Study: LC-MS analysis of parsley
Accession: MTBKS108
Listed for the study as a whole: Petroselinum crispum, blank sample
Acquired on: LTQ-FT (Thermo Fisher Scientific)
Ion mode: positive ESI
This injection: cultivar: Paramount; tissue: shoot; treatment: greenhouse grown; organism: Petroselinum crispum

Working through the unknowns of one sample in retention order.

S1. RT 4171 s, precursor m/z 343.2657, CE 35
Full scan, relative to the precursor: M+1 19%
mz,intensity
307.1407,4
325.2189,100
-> Tentative composition C20H39O2S+. A better scan would help confirm this. Some main peaks are unassigned, so the spectrum may be mixed.

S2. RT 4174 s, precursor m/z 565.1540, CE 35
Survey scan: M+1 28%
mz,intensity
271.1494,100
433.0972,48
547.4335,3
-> Ranked ion formulas (unconfirmed): C26H29O14+ (score 0.80, explains 80%). The first would be C26H28O14 as [M+H]+. Under C26H29O14+: fragment formulas: 433.0972 C17H21O13+, 271.1494 C21H19+. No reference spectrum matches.

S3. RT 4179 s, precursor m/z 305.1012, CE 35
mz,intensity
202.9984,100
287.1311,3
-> Tentative composition C16H17O6+. A better scan would help confirm this. Estimated probability 0.71.

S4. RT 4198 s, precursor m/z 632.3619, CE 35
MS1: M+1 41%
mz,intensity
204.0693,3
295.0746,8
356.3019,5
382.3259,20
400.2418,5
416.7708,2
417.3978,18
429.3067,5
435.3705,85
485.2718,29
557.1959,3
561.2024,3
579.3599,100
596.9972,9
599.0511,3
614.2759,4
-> Ranked ion formulas (unconfirmed): C35H54NO7S+ (score 0.11, explains 71%). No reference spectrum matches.

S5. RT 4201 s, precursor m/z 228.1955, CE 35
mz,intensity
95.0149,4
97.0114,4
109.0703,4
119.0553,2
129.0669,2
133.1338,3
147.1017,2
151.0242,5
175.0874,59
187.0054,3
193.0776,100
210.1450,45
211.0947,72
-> Tentative composition C13H26NO2+. A better scan would help confirm this. Some main peaks are unassigned, so the spectrum may be mixed.

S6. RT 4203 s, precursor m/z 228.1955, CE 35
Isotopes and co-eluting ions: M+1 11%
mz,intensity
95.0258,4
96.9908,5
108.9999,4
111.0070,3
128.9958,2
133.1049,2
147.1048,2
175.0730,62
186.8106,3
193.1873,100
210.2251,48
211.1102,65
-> Tentative composition C13H26NO2+. Some main peaks are unassigned, so the spectrum may be mixed.

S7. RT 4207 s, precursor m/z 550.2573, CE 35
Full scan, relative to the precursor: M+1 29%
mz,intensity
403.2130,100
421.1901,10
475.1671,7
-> Ranked ion formulas (unconfirmed): C27H40N3O7S+ (score 0.12, explains 95%). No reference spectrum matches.

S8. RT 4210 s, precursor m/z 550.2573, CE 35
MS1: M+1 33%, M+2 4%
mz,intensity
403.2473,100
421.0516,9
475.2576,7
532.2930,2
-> Ranked ion formulas (unconfirmed): C27H40N3O7S+ (score 0.16, explains 78%). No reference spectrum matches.

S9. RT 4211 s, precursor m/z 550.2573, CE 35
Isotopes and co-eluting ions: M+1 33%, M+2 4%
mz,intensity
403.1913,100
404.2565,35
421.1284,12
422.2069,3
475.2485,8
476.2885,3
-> Ranked ion formulas (unconfirmed): C27H40N3O7S+ (score 0.28, explains 85%). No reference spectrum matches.

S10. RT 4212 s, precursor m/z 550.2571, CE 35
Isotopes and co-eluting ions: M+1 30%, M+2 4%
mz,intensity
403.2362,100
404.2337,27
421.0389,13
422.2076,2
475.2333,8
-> Ranked ion formulas (unconfirmed): C35H36NO5+ (score 0.08, explains 83%). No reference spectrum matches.

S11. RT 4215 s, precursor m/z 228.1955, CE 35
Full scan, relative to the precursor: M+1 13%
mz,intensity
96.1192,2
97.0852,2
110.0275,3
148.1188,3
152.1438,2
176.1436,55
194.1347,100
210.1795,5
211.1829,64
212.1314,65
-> Tentative composition C13H26NO2+. A better scan would help confirm this. Some main peaks are unassigned, so the spectrum may be mixed.

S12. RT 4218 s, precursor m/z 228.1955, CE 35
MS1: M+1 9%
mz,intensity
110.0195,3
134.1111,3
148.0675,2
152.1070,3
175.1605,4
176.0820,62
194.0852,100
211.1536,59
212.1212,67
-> Tentative composition C13H26NO2+. Some main peaks are unassigned, so the spectrum may be mixed.

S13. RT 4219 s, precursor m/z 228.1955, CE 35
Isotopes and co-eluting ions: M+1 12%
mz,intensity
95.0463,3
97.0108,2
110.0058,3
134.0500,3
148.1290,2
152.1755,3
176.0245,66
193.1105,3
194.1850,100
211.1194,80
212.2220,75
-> Tentative composition C13H26NO2+. Some main peaks are unassigned, so the spectrum may be mixed.

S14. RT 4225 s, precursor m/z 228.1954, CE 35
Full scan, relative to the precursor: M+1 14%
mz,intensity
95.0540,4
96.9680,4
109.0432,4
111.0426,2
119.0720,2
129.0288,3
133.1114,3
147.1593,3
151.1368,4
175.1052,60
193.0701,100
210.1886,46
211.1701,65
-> Tentative composition C13H26NO2+. Some main peaks are unassigned, so the spectrum may be mixed.

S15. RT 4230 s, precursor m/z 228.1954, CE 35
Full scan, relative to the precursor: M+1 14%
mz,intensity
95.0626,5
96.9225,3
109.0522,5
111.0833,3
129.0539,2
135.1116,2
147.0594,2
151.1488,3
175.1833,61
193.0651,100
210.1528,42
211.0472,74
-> Tentative composition C13H26NO2+. A better scan would help confirm this. Some main peaks are unassigned, so the spectrum may be mixed.

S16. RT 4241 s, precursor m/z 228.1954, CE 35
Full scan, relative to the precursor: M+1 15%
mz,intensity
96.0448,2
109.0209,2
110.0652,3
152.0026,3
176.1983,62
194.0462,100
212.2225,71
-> Tentative composition C13H26NO2+. Some main peaks are unassigned, so the spectrum may be mixed.

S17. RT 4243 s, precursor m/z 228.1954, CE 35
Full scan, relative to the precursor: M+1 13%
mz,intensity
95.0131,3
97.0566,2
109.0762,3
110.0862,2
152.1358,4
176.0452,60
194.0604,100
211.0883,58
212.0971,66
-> Tentative composition C13H26NO2+. Some main peaks are unassigned, so the spectrum may be mixed.

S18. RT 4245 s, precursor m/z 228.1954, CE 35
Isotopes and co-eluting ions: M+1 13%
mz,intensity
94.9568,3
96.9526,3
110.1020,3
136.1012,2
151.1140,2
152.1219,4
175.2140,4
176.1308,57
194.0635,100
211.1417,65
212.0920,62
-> Tentative composition C13H26NO2+. Some main peaks are unassigned, so the spectrum may be mixed.

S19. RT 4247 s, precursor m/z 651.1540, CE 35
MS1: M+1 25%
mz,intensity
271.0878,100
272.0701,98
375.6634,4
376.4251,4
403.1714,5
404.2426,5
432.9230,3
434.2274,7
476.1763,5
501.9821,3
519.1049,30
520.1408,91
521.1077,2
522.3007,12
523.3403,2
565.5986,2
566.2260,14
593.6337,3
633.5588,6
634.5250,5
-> Ranked ion formulas (unconfirmed): C23H32N4O16P+ (score 0.09, explains 66%). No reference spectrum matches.
